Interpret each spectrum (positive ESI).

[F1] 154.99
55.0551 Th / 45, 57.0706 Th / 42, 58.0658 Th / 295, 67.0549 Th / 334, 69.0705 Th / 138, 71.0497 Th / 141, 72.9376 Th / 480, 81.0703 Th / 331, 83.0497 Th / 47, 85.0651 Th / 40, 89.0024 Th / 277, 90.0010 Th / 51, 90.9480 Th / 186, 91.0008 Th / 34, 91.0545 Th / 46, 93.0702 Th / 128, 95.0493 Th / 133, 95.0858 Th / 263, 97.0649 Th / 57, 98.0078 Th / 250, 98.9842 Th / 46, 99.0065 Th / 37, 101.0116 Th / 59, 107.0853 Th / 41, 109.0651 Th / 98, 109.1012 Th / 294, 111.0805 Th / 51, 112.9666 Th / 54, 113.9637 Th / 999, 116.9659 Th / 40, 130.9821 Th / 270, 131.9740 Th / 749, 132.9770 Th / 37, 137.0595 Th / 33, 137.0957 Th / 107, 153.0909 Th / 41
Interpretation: Probably not a sample metabolite as such: iron adduct ion, FeC4H7N2O+. Retention 95 s.

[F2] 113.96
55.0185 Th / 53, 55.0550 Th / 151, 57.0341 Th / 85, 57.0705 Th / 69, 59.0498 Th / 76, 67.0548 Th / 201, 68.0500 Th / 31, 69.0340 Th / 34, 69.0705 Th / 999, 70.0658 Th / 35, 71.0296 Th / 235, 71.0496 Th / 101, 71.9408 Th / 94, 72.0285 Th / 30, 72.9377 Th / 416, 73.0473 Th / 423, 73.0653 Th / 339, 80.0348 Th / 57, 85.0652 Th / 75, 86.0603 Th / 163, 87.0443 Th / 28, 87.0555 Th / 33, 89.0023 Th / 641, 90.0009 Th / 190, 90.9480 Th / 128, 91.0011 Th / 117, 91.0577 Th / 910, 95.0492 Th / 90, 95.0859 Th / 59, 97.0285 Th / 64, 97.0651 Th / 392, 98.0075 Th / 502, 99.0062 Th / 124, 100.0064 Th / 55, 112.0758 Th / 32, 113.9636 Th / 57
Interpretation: Formula: undetermined. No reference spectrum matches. Retention 95 s.

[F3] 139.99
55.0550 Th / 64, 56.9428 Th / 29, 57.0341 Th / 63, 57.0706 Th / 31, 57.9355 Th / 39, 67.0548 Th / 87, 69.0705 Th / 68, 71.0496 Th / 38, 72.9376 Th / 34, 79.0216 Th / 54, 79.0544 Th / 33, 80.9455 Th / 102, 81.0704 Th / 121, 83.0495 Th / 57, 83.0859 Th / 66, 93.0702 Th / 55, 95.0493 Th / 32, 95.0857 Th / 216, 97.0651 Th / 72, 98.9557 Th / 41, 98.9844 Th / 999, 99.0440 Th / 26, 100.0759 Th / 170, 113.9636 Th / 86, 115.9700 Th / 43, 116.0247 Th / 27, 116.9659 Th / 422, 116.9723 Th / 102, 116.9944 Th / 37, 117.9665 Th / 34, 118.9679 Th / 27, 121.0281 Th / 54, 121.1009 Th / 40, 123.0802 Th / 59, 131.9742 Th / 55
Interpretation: Formula: undetermined. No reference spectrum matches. Retention 95 s.

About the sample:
Sample origin: Streptomyces griseoflavus
Acquired on: Q Exactive
Preparation in this study: LC-purified hormaomycin analysed on a Q Exactive mass spectrometer.
Study design: LC-MS analysis of a liquid chromatography purified hormaomycin sample from Streptomyces griseoflavus W384. The single run serves as a reference for the natural product hormaomycin.
Run details: strain: W384; material: hormaomycin (LC purified); run type: standard; method: Q Exactive
Data set: hormaomycin (Streptomyces griseoflavus W384)
Accession: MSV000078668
